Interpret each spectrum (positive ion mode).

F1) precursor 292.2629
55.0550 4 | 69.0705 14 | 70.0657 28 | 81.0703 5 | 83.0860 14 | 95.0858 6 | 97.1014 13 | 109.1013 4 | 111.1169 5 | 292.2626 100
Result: Fragments with one fitting formula: 111.1169 C8H15+, 109.1013 C8H13+, 97.1014 C7H13+, 95.0858 C7H11+. No formula scored well. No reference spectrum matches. tR 57.6 min.

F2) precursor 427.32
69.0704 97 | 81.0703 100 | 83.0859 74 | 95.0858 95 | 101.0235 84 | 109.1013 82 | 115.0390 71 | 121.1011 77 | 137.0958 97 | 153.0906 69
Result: Fragments with one fitting formula: 137.0958 C9H13O+, 115.0390 C5H7O3+, 109.1013 C8H13+, 101.0235 C4H5O3+, 95.0858 C7H11+. No formula scored well. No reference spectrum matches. tR 57.7 min.

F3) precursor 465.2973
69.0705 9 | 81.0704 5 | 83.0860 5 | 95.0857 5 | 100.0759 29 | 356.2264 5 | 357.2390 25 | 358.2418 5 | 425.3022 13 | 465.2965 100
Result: Fragments with one fitting formula: 100.0759 C5H10NO+, 95.0857 C7H11+. No formula scored well. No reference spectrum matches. tR 57.8 min.

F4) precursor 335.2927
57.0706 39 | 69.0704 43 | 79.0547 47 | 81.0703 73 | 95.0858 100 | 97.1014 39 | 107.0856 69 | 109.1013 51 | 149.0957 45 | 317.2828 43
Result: Fragments with one fitting formula: 149.0957 C10H13O+, 109.1013 C8H13+, 107.0856 C8H11+, 97.1014 C7H13+, 95.0858 C7H11+. No formula scored well. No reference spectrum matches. tR 57.7 min.

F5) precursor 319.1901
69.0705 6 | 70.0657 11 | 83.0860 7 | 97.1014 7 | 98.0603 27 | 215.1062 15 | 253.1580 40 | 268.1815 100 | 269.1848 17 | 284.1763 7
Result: Fragments with one fitting formula: 98.0603 C5H8NO+, 97.1014 C7H13+. No formula scored well. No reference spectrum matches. tR 57.6 min.

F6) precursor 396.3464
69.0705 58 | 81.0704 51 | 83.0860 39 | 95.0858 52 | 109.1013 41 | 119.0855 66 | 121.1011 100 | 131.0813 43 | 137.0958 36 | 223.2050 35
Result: Fragments with one fitting formula: 137.0958 C9H13O+, 131.0813 C5H11N2O2+, 119.0855 C9H11+, 109.1013 C8H13+, 95.0858 C7H11+. No formula scored well. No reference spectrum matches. tR 57.5 min.

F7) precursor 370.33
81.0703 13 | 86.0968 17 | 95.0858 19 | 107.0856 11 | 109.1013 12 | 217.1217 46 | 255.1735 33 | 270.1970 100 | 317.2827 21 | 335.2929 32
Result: Fragments with one fitting formula: 109.1013 C8H13+, 107.0856 C8H11+, 95.0858 C7H11+. No formula scored well. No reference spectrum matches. tR 57.5 min.

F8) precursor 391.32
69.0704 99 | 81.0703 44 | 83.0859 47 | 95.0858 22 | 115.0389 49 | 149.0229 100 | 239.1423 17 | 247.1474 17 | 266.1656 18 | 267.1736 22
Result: Fragments with one fitting formula: 115.0389 C5H7O3+, 95.0858 C7H11+. No formula scored well. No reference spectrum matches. tR 57.7 min.

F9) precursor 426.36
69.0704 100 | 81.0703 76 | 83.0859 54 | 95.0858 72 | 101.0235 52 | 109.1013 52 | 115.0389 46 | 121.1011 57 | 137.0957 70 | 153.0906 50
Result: Fragments with one fitting formula: 137.0957 C9H13O+, 115.0389 C5H7O3+, 109.1013 C8H13+, 101.0235 C4H5O3+, 95.0858 C7H11+. No formula scored well. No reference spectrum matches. tR 57.6 min.

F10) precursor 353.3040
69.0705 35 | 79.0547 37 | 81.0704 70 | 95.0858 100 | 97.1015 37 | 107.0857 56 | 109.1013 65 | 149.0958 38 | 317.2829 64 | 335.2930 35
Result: Fragments with one fitting formula: 149.0958 C10H13O+, 109.1013 C8H13+, 107.0857 C8H11+, 97.1015 C7H13+, 95.0858 C7H11+. No formula scored well. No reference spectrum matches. tR 57.5 min.

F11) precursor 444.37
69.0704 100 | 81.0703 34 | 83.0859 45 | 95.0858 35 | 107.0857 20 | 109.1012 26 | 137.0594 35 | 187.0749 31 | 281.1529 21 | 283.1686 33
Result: Fragments with one fitting formula: 137.0594 C8H9O2+, 109.1012 C8H13+, 107.0857 C8H11+, 95.0858 C7H11+. No formula scored well. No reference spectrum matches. tR 57.6 min.

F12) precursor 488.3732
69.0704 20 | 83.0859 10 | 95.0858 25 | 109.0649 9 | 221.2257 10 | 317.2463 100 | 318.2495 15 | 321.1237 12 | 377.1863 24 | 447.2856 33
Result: Fragments with one fitting formula: 109.0649 C7H9O+, 95.0858 C7H11+. No formula scored well. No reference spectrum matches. tR 57.7 min.

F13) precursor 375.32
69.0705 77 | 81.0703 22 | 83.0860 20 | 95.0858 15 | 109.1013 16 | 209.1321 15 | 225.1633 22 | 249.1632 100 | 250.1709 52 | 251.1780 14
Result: Fragments with one fitting formula: 109.1013 C8H13+, 95.0858 C7H11+. No formula scored well. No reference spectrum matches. tR 57.5 min.

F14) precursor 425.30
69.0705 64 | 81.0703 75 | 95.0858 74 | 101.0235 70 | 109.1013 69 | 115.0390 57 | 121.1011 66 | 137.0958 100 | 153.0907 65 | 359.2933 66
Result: Fragments with one fitting formula: 153.0907 C9H13O2+, 137.0958 C9H13O+, 115.0390 C5H7O3+, 109.1013 C8H13+, 101.0235 C4H5O3+, 95.0858 C7H11+. No formula scored well. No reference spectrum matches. tR 57.7 min.

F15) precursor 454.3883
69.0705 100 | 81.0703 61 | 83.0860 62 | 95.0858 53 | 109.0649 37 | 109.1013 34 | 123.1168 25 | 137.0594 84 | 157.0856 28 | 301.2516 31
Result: Fragments with one fitting formula: 157.0856 C8H13O3+, 137.0594 C8H9O2+, 123.1168 C9H15+, 109.1013 C8H13+, 109.0649 C7H9O+, 95.0858 C7H11+. No formula scored well. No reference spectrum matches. tR 57.7 min.

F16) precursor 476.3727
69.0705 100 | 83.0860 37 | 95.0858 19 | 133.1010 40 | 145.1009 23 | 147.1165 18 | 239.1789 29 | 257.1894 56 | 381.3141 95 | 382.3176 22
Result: Fragments with one fitting formula: 147.1165 C11H15+, 145.1009 C11H13+, 133.1010 C10H13+, 95.0858 C7H11+. No formula scored well. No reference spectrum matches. tR 57.7 min.

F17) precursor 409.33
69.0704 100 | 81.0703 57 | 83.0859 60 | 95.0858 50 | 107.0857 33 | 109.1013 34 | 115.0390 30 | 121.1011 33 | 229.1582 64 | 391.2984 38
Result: Fragments with one fitting formula: 115.0390 C5H7O3+, 109.1013 C8H13+, 107.0857 C8H11+, 95.0858 C7H11+. No formula scored well. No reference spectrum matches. tR 57.6 min.

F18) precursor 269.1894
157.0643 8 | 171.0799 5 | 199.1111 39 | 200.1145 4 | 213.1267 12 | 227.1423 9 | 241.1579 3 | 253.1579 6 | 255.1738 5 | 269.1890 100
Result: Fragments with one fitting formula: 171.0799 C12H11O+, 157.0643 C11H9O+. No formula scored well. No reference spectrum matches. tR 57.7 min.

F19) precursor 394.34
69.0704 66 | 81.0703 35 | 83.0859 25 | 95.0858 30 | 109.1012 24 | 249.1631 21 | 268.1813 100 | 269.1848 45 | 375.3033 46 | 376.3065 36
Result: Fragments with one fitting formula: 109.1012 C8H13+, 95.0858 C7H11+. No formula scored well. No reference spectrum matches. tR 57.6 min.

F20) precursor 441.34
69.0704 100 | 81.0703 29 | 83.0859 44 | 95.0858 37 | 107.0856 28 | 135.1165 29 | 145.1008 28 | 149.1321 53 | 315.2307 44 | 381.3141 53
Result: Fragments with one fitting formula: 149.1321 C11H17+, 145.1008 C11H13+, 135.1165 C10H15+, 107.0856 C8H11+, 95.0858 C7H11+. No formula scored well. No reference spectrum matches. tR 57.7 min.

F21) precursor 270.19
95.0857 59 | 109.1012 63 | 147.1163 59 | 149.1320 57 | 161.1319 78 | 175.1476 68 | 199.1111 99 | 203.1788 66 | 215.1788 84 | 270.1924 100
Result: Fragments with one fitting formula: 149.1320 C11H17+, 109.1012 C8H13+, 95.0857 C7H11+. No formula scored well. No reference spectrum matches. tR 57.5 min.

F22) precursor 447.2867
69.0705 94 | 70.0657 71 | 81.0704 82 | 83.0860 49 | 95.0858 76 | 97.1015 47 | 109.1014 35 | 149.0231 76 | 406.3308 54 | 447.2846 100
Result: Fragments with one fitting formula: 109.1014 C8H13+, 97.1015 C7H13+, 95.0858 C7H11+. No formula scored well. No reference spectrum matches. tR 57.7 min.

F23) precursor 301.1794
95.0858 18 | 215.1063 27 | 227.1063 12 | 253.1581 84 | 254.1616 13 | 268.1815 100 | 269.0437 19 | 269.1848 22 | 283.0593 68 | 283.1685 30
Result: Fragments with one fitting formula: 95.0858 C7H11+. No formula scored well. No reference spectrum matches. tR 57.6 min.

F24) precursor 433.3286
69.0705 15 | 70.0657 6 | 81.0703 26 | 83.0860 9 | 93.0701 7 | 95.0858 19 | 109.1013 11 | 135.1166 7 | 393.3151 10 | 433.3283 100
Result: Fragments with one fitting formula: 135.1166 C10H15+, 109.1013 C8H13+, 95.0858 C7H11+, 93.0701 C7H9+. No formula scored well. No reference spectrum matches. tR 57.6 min.

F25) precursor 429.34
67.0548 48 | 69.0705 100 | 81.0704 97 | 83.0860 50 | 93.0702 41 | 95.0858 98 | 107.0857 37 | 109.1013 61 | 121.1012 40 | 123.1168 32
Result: Fragments with one fitting formula: 123.1168 C9H15+, 109.1013 C8H13+, 107.0857 C8H11+, 95.0858 C7H11+, 93.0702 C7H9+. No formula scored well. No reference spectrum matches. tR 57.5 min.

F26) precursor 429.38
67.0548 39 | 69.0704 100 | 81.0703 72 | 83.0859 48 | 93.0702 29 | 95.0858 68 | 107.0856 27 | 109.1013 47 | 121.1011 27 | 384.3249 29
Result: Fragments with one fitting formula: 109.1013 C8H13+, 107.0856 C8H11+, 95.0858 C7H11+, 93.0702 C7H9+. No formula scored well. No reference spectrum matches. tR 57.6 min.

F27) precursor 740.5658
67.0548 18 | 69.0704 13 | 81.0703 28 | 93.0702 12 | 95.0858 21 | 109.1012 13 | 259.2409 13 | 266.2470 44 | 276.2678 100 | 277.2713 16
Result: Fragments with one fitting formula: 109.1012 C8H13+, 95.0858 C7H11+, 93.0702 C7H9+. No formula scored well. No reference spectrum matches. tR 57.5 min.

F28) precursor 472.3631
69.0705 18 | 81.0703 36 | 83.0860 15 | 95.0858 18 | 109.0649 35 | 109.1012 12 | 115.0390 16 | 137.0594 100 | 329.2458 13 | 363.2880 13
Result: Fragments with one fitting formula: 137.0594 C8H9O2+, 115.0390 C5H7O3+, 109.1012 C8H13+, 109.0649 C7H9O+, 95.0858 C7H11+. No formula scored well. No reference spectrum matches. tR 57.8 min.

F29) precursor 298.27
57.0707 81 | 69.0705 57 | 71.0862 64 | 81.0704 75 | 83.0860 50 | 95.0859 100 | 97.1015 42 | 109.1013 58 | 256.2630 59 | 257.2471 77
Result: Fragments with one fitting formula: 97.1015 C7H13+. No formula scored well. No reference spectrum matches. tR 57.7 min.

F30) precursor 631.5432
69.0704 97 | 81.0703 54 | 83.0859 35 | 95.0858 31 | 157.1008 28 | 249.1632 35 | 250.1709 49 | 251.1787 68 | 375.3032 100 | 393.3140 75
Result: Fragments with one fitting formula: 157.1008 C12H13+, 95.0858 C7H11+. No formula scored well. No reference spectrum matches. tR 57.7 min.

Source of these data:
Organism or sample type: Aspergillus wentii
MS platform: Q Exactive
Title: FAC-MS A terreus
